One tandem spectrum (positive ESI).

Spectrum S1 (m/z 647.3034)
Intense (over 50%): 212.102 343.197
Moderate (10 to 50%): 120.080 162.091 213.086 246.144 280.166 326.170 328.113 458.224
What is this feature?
By mass alone: 162.091 C10H12NO+, 120.080 C8H10N+. No confident formula. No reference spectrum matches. Retention time: 309 s.

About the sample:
Organism or sample type: Amycolatopsis japonicum
Instrument: Orbitrap ID-X
Preparation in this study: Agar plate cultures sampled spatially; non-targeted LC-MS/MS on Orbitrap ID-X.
Sample metadata: setting: agar plate
Project: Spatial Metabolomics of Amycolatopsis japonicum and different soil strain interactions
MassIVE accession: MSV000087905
